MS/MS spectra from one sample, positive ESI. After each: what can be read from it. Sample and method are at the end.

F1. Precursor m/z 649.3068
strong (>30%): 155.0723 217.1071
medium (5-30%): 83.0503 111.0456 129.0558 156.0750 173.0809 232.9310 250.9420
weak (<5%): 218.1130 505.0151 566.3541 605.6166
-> Tentative composition C30H49O15+. Another ion of the same compound would help confirm this. Much of the strong signal is not assigned to this ion. It comes off at 11.1 min.

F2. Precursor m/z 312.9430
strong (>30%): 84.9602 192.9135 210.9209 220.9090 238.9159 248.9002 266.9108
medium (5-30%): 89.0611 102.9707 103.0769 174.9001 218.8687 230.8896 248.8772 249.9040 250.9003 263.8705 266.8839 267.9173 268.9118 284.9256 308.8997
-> Likely inorganic or metal-containing ion. Confidence 0.80. It comes off at 11.1 min.

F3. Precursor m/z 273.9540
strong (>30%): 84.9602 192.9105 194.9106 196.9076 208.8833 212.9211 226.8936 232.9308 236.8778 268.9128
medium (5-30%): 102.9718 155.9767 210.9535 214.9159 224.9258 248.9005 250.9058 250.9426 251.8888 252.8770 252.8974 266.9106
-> Likely inorganic or metal-containing ion. Confidence 0.80. It comes off at 11.1 min.

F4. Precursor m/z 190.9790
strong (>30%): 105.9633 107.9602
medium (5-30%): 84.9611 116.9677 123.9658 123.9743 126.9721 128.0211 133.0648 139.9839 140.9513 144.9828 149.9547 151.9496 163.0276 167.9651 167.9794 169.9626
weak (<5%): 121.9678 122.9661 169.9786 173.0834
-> Likely inorganic or metal-containing ion. Confidence 0.80. It comes off at 11.1 min.

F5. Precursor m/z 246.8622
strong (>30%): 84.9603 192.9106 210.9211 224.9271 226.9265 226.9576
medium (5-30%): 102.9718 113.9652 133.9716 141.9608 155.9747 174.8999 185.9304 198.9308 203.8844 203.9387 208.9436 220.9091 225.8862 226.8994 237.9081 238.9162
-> Likely inorganic or metal-containing ion. Confidence 0.80. It comes off at 11.2 min.

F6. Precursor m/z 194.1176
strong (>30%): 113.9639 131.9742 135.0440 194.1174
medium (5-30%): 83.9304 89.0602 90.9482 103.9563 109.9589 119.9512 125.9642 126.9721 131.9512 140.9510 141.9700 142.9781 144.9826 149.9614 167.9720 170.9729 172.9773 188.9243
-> Tentative composition C11H16NO2+. Much of the strong signal is not assigned to this ion. It comes off at 11.2 min.

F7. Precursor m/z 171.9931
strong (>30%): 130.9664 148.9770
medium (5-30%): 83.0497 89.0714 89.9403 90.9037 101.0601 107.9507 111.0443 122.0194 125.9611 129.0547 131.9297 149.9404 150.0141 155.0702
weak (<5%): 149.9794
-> Likely inorganic or metal-containing ion. Confidence 0.80. It comes off at 11.2 min.

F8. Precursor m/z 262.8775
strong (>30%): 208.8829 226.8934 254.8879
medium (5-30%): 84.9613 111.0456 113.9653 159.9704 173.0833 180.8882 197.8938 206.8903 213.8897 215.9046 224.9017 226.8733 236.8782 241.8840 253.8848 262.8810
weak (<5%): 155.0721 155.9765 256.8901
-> Likely inorganic or metal-containing ion. Confidence 0.80. It comes off at 11.2 min.

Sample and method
Sample origin: Homo sapiens
Acquired on: Q Exactive
Preparation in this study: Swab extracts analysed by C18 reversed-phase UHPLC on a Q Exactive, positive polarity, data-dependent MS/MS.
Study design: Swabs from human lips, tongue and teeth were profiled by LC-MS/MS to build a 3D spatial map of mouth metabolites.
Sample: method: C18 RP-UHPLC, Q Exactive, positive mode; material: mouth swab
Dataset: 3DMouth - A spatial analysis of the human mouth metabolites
Tags: Human, Swab, Mouth, Teeth
